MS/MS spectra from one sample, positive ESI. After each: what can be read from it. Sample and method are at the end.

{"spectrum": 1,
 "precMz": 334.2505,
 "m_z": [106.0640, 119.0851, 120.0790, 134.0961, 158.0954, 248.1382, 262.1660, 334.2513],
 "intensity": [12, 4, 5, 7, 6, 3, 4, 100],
 "annotation": ["C7H8N+", "C9H11+", "", "C9H12N+", "C11H12N+", "", "", "precursor"]}
Interpretation: Tentative composition C24H32N+. Elutes at 11.6 min.
Possible structures for C24H31N [M+H]+ (probability): CC12CCCCC1=CCC1C2CCC2(C)C(c3cccnc3)=CCC12 0.12; something else 0.88

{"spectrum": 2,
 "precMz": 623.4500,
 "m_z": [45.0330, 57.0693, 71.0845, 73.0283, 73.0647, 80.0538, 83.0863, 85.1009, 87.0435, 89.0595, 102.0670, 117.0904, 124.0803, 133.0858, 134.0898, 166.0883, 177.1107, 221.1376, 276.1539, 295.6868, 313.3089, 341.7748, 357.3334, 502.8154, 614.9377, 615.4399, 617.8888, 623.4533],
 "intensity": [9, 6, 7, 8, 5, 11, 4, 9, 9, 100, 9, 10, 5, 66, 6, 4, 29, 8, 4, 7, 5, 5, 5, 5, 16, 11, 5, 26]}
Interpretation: Fragments with one fitting formula: 133.0858 C6H13O3+, 89.0595 C4H9O2+, 87.0435 C4H7O2+, 85.1009 C6H13+, 73.0283 C3H5O2+, 71.0845 C5H11+, 57.0693 C4H9+, 45.0330 C2H5O+. Tentative formulas, best first: C36H63O8+ 0.37. Elutes at 11.7 min.

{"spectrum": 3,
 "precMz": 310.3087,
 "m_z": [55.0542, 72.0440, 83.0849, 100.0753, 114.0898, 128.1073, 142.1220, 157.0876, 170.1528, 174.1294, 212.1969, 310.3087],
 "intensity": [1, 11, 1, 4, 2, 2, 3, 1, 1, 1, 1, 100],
 "annotation": ["C4H7+", "C3H6NO+", "C6H11+", "C5H10NO+", "", "C7H14NO+", "C8H16NO+", "", "C10H20NO+", "", "", "precursor"]}
Interpretation: Probably FA 18:1 amide of dimethylamine, C20H39NO, as [M+H]+. Elutes at 11.7 min.

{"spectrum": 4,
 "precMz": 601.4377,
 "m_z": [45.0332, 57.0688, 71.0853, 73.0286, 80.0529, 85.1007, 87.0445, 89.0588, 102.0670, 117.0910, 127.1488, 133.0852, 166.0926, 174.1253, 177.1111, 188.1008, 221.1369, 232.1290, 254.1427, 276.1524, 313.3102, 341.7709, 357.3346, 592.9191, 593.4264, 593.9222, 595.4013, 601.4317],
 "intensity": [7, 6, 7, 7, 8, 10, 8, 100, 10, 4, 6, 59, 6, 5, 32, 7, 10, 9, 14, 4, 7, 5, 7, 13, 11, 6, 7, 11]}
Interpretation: Fragments with one fitting formula: 89.0588 C4H9O2+, 87.0445 C4H7O2+, 85.1007 C6H13+, 73.0286 C3H5O2+, 71.0853 C5H11+, 57.0688 C4H9+, 45.0332 C2H5O+. Elutes at 11.7 min.

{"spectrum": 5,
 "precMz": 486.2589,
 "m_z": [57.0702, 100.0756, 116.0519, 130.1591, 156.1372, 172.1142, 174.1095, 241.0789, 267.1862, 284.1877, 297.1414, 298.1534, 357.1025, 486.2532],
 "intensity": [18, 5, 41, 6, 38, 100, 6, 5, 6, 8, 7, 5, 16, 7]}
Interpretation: Fragments with one fitting formula: 130.1591 C8H20N+, 57.0702 C4H9+. Tentative formulas, best first: C27H40N3OS2+ 0.11. Elutes at 11.7 min.

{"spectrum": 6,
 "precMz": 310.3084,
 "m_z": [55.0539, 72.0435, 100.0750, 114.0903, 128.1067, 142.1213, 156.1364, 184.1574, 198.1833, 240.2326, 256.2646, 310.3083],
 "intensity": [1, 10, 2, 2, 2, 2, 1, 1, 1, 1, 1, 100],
 "annotation": ["C4H7+", "C3H6NO+", "C5H10NO+", "C6H12NO+", "C7H14NO+", "C8H16NO+", "", "", "C12H24NO+", "", "", "precursor"]}
Interpretation: Probably FA 18:1 amide of dimethylamine, C20H39NO, as [M+H]+. Elutes at 11.7 min.

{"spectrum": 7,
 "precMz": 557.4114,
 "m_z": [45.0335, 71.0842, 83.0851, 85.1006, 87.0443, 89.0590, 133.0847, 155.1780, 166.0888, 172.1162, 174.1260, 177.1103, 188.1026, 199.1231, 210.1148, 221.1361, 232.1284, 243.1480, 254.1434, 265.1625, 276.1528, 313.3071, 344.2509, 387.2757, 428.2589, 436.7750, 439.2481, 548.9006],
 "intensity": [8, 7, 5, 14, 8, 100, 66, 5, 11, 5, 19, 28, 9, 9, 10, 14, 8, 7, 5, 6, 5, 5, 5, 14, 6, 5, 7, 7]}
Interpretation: Fragments with one fitting formula: 155.1780 C11H23+, 89.0590 C4H9O2+, 87.0443 C4H7O2+, 85.1006 C6H13+, 83.0851 C6H11+, 71.0842 C5H11+, 45.0335 C2H5O+. Elutes at 11.7 min.

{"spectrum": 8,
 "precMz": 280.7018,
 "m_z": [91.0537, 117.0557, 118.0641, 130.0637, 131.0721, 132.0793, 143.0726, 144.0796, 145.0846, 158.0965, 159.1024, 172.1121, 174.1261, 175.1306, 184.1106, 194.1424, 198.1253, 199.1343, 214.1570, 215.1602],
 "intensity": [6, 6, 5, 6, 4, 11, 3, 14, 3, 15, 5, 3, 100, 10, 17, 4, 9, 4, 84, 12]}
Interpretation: Not annotated. Elutes at 11.7 min.

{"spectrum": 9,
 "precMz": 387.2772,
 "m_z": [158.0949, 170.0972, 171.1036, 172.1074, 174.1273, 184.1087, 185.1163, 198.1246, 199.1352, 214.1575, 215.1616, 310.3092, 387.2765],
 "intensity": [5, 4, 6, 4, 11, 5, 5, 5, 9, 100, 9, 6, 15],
 "annotation": ["C11H12N+", "", "", "", "C12H16N+", "", "", "", "", "C15H20N+", "", "", "precursor"]}
Interpretation: Tentatively CC1=CC(C)(C)Nc2ccc(C(C)(C)c3ccc4c(c3)C(C)=CC(C)(C)N4)cc21 or a related isomer (C27H34N2, [M+H]+). Elutes at 11.7 min.
Possible structures for C27H34N2 [M+H]+ (probability): CC1=CC(C)(C)Nc2ccc(C(C)(C)c3ccc4c(c3)C(C)=CC(C)(C)N4)cc21 0.36; CC1=CC(C)(C)Nc2cc(C(C)(C)c3ccc4c(c3)NC(C)(C)C=C4C)ccc21 0.07; something else 0.57

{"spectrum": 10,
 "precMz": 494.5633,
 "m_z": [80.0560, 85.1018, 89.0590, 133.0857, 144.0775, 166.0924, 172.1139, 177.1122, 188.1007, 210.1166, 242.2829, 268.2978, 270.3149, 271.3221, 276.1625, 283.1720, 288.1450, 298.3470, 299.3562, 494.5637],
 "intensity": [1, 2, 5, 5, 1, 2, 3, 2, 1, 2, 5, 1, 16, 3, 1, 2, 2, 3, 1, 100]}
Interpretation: Fragments with one fitting formula: 133.0857 C6H13O3+, 89.0590 C4H9O2+. Elutes at 11.8 min.

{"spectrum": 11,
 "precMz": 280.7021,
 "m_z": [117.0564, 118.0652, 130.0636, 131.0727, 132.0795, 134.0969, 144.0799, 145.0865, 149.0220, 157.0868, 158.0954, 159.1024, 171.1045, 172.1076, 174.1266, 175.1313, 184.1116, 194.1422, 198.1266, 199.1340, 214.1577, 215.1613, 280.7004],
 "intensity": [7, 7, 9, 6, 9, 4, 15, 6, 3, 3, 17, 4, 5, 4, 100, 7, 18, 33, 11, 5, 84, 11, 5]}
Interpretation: No confident match or formula. Elutes at 11.8 min.

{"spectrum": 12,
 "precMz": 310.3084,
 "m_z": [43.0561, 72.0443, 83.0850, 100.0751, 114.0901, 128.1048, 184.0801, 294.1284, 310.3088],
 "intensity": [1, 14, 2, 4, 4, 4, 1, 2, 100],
 "annotation": ["", "C3H6NO+", "C6H11+", "C5H10NO+", "C6H12NO+", "", "", "", "precursor"]}
Interpretation: Probably FA 18:1 amide of dimethylamine, C20H39NO, as [M+H]+. Elutes at 11.8 min.

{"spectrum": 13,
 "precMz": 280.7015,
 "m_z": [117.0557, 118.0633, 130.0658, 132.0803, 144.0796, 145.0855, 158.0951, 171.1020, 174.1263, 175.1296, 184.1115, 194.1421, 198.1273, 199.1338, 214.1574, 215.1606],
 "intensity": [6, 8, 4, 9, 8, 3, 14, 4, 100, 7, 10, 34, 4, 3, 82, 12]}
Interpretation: No confident match or formula. Elutes at 11.8 min.

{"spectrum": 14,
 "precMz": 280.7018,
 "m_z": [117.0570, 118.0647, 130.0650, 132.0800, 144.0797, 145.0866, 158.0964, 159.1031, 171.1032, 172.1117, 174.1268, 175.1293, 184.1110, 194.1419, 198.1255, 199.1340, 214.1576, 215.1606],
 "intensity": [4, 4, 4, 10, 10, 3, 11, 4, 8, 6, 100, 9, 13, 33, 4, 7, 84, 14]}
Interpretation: Unknown. Elutes at 11.8 min.

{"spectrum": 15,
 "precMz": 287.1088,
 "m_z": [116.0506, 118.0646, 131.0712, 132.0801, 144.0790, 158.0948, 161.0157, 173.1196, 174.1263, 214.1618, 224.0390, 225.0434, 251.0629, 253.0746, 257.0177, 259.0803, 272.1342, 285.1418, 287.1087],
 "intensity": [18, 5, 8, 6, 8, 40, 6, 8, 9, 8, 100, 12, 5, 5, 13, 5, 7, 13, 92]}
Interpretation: Fragments with one fitting formula: 132.0801 C9H10N+. Elutes at 11.8 min.

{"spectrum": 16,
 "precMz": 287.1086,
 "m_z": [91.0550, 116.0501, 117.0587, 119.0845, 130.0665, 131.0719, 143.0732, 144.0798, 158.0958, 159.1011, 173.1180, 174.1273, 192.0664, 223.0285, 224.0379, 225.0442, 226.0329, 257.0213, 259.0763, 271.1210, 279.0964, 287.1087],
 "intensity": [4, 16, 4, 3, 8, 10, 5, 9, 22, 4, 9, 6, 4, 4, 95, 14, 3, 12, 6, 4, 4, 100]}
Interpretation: No annotation. Elutes at 11.8 min.

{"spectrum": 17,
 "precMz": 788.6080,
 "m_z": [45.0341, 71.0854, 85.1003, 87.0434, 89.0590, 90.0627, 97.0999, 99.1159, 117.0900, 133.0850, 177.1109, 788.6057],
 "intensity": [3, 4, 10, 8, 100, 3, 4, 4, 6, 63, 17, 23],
 "annotation": ["", "", "C6H13+", "C4H7O2+", "C4H9O2+", "", "", "C7H15+", "C6H13O2+", "C6H13O3+", "C8H17O4+", "precursor"]}
Interpretation: Tentatively CCCCCCCCCCCCCCCCOCCOCCOCCOCCOCCOCCOCCOCCOCCOCCOCCOCCO or a related isomer (C40H82O13, [M+NH4]+). Elutes at 11.9 min.
Possible structures for C40H82O13 [M+NH4]+ (probability): CCCCCCCCCCCCCCCCOCCOCCOCCOCCOCCOCCOCCOCCOCCOCCOCCOCCO 0.38; CCCCCCCCC(CCCCCC)COCCOCCOCCOCCOCCOCCOCCOCCOCCOCCOCCOCCO 0.05; CCCCCCCCCCCCC(CC)COCCOCCOCCOCCOCCOCCOCCOCCOCCOCCOCCOCCO 0.04; something else 0.53

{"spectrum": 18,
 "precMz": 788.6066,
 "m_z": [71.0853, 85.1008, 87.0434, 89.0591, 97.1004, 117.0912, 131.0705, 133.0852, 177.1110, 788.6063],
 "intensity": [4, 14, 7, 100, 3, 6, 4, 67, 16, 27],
 "annotation": ["C5H11+", "C6H13+", "C4H7O2+", "C4H9O2+", "", "C6H13O2+", "C6H11O3+", "C6H13O3+", "C8H17O4+", "precursor"]}
Interpretation: Tentatively CCCCCCCCCCCCCCCCOCCOCCOCCOCCOCCOCCOCCOCCOCCOCCOCCOCCO or a related isomer (C40H82O13, [M+NH4]+). Elutes at 11.9 min.
Possible structures for C40H82O13 [M+NH4]+ (probability): CCCCCCCCCCCCCCCCOCCOCCOCCOCCOCCOCCOCCOCCOCCOCCOCCOCCO 0.38; CCCCCCCCC(CCCCCC)COCCOCCOCCOCCOCCOCCOCCOCCOCCOCCOCCOCCO 0.05; CCCCCCCCCCCCC(CC)COCCOCCOCCOCCOCCOCCOCCOCCOCCOCCOCCOCCO 0.04; something else 0.53

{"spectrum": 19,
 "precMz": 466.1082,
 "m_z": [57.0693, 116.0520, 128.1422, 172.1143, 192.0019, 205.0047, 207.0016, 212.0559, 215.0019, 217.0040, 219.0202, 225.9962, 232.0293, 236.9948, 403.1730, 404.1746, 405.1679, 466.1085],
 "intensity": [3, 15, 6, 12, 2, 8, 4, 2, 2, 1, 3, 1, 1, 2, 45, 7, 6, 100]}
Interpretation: Fragments with one fitting formula: 128.1422 C8H18N+, 57.0693 C4H9+. Elutes at 11.9 min.

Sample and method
Sample origin: Streptomyces sp. BRA-346
MS platform: ESI-qQTOF Impact II
Extract: ethyl acetate crude extract
Method: positive mode UPLC-MS/MS
Treatment: no elicitor
Title: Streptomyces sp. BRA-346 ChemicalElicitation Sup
